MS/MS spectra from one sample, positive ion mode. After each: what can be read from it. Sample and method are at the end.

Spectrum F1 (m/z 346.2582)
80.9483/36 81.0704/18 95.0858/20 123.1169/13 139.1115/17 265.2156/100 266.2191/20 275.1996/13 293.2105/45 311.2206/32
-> Ion C18H36NO5+, likely [M+NH4]+ of C18H32O5; structure open. Observed at 4.6 min.

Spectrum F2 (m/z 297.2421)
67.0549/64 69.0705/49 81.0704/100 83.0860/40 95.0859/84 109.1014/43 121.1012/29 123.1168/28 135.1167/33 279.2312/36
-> A weak lead: FA 18:1;O2, C18H34O4, [M+H-H2O]+. Observed at 4.5 min.

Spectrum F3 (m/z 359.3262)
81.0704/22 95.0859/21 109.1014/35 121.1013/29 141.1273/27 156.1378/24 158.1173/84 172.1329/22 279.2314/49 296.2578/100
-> Best ion formula, uncertain: C20H43N2O3+. Observed at 4.7 min.

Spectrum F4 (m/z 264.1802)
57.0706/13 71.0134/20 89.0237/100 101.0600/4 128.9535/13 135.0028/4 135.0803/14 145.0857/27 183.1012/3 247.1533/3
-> Likely dibutyl (s)-malate, CCCCOC(=O)CC(O)C(=O)OCCCC (C12H22O5, [M+NH4]+). Observed at 4.5 min.
Chance of each structure for C12H22O5 [M+NH4]+: dibutyl (s)-malate, CCCCOC(=O)CC(O)C(=O)OCCCC: 72%; something else: 28%

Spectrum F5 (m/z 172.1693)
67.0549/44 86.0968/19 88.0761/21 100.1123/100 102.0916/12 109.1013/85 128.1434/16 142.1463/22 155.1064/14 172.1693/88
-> Ion C10H22NO+, likely [M+H]+ of C10H21NO; structure open. Observed at 4.5 min.

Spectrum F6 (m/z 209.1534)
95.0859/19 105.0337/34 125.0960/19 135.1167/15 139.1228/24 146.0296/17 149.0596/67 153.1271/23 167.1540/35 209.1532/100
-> Best ion formula, uncertain: C13H21O2+. Observed at 4.6 min.

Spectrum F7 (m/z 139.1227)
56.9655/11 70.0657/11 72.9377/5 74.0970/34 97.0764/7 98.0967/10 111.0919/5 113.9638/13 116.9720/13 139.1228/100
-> Neutral losses: C2H4 to 111.0919, C3H6 to 97.0764. Best ion formula, uncertain: C8H15N2+. The call may need more than this one scan. Observed at 4.7 min.

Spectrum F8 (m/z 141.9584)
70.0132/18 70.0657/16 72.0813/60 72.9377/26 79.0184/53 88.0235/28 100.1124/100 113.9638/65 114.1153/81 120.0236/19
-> Probably not a sample metabolite as such: iron adduct ion, FeC3H4NO2+. This scan alone may not settle the call. Observed at 4.6 min.

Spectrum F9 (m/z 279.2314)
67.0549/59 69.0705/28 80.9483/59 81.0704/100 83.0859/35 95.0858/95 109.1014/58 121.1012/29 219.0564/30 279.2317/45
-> A weak lead: FA 18:2;O, C18H32O3, [M+H-H2O]+. Observed at 4.7 min.

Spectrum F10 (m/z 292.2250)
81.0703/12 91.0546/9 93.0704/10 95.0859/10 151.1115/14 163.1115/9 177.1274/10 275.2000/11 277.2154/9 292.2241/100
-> Neutral losses: NH3 to 275.2000. By mass alone: 95.0859 C7H11+, 91.0546 C7H7+, 81.0703 C6H9+. Often a marker: 91.0546 (benzyl or tropylium); isomers are possible. Observed at 4.6 min.

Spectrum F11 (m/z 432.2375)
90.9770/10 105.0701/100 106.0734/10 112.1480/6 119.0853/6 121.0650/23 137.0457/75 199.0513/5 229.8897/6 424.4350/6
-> Ion C24H34NO6+, likely [M+NH4]+ of C24H30O6; structure open. This scan alone may not settle the call. Observed at 4.4 min.

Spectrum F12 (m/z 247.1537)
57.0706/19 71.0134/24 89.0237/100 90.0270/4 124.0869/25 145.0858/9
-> [M+H]+ of C12H22O5; best candidate, uncertain: dibutyl (s)-malate, CCCCOC(=O)CC(O)C(=O)OCCCC. Class: Hydroxy acids and derivatives. Observed at 4.5 min.
Chance of each structure for C12H22O5 [M+H]+: dibutyl (s)-malate, CCCCOC(=O)CC(O)C(=O)OCCCC: 67%; something else: 33%

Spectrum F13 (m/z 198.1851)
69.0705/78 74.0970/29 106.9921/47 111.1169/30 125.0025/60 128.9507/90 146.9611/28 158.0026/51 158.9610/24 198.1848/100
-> Reads as inorganic or metal-containing ion. This scan alone may not settle the call. Observed at 4.8 min.

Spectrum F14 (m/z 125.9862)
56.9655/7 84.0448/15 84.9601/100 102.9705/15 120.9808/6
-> Probably not a sample metabolite as such: calcium adduct ion, CaC3H4NO2+. Observed at 4.5 min.

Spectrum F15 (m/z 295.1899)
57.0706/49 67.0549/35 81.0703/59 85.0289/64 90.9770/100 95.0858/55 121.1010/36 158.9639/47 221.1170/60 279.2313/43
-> Best ion formula, uncertain: C17H27O4+. Observed at 4.8 min.

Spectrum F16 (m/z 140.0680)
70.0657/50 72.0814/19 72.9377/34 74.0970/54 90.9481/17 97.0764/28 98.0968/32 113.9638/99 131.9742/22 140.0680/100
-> By mass alone: 72.0814 C4H10N+, 70.0657 C4H8N+. Often a marker: 70.0657 (proline immonium); isomers are possible. Observed at 4.7 min.

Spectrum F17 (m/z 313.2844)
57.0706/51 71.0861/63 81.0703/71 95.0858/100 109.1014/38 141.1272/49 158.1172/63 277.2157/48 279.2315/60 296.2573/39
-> Best ion formula, uncertain: C18H37N2O2+. Another ion of the same compound would help confirm this. Observed at 4.7 min.

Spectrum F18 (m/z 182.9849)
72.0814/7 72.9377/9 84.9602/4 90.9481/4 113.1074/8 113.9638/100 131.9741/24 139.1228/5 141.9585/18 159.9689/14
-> Reads as inorganic or metal-containing ion. Observed at 4.5 min.

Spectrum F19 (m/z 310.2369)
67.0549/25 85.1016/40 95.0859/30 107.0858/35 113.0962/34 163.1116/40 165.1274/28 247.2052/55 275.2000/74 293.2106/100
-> Neutral losses: NH3 to 293.2106, H2O + NH3 to 275.2000. A weak lead: FA 18:3;O2 amide, C18H31NO3, [M+H]+. Observed at 4.9 min.

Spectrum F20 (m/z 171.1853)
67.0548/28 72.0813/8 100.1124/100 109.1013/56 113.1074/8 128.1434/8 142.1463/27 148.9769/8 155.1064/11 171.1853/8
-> Ion C10H23N2+, likely [M+H]+ of C10H22N2; structure open. Observed at 4.5 min.

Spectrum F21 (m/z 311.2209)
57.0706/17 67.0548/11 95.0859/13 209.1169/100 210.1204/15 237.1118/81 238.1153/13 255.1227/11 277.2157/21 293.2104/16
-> Neutral losses: H2O to 293.2104. The ion is C18H31O4+. Observed at 4.5 min.

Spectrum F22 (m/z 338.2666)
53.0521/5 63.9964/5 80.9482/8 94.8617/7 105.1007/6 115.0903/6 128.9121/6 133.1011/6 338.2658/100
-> The ion is C18H37NNaO3+. Another ion of the same compound would help confirm this. Observed at 4.8 min.

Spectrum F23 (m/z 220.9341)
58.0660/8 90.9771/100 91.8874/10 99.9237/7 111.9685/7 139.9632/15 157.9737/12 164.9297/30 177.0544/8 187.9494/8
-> Reads as inorganic or metal-containing ion. Observed at 4.8 min.

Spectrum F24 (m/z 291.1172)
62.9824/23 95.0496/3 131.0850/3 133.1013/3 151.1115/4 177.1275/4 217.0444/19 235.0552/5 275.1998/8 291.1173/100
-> Neutral losses: C4H8 to 235.0552. By mass alone: 151.1115 C10H15O+, 133.1013 C10H13+, 95.0496 C6H7O+. Observed at 4.5 min.

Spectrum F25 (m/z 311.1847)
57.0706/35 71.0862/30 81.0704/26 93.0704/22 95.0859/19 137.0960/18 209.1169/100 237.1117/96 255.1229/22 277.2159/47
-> Neutral losses: C4H8 to 255.1229. Ion C17H27O5+, likely [M+H]+ of C17H26O5; structure open. Observed at 4.6 min.

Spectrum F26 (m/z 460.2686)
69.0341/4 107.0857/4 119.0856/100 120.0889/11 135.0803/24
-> By mass alone: 135.0803 C9H11O+, 119.0856 C9H11+. Formula candidates: C26H38NO6+ 0.86. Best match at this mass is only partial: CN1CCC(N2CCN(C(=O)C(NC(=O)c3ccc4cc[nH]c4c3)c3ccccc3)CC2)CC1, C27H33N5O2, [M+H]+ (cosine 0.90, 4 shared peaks). Observed at 4.8 min.

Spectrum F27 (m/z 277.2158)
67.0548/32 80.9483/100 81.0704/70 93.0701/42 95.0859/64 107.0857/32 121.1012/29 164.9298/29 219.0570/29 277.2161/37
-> The ion is C18H29O2+. Observed at 4.8 min.

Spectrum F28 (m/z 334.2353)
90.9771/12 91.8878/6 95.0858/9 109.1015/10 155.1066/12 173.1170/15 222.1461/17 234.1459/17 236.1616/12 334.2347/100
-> Best ion formula, uncertain: C18H33NNaO3+. This scan alone may not settle the call. Observed at 4.5 min.

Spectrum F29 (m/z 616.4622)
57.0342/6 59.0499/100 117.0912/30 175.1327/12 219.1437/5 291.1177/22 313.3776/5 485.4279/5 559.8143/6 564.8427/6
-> Likely PPG (10), CC(O)COC(C)COC(C)COC(C)COC(C)COC(C)COC(C)COC(C)COC(C)COC(C)CO (C30H62O11, [M+NH4]+). Class: Organooxygen compounds. Observed at 4.5 min.
Chance of each structure for C30H62O11 [M+NH4]+: PPG (10), CC(O)COC(C)COC(C)COC(C)COC(C)COC(C)COC(C)COC(C)COC(C)COC(C)CO: 78%; CC(O)COC(C)COC(C)COC(C)COC(C)COCC(C)OCC(C)OCC(C)OCC(C)OCC(C)O: 6%; something else: 16%

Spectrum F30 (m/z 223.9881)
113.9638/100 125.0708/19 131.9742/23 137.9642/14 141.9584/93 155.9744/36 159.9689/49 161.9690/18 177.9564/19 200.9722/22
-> Reads as inorganic or metal-containing ion. Observed at 4.9 min.

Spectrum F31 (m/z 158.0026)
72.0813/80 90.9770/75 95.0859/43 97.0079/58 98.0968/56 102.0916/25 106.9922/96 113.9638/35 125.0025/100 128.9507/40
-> Unassigned. Observed at 4.8 min.

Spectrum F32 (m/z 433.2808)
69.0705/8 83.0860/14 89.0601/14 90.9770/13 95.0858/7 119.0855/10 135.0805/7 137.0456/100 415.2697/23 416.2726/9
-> By mass alone: 137.0456 C5H5N4O+, 89.0601 C4H9O2+, 83.0860 C6H11+. Formula candidates: C23H37N4O4+ 0.20. Observed at 4.6 min.

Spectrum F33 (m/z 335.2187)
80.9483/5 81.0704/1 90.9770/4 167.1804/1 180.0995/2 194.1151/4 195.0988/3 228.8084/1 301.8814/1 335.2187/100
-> The ion is C18H32NaO4+. This scan alone may not settle the call. Observed at 4.9 min.

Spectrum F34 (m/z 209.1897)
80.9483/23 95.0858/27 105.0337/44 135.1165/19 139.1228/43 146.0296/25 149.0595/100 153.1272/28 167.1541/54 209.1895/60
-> Neutral losses: C4H8 to 153.1272. The ion is C14H25O+. Observed at 4.7 min.

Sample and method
Study organism: Homo sapiens
Mass spectrometer: Q Exactive
Study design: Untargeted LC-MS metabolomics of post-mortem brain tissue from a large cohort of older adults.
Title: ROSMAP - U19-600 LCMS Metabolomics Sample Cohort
Tags: brain
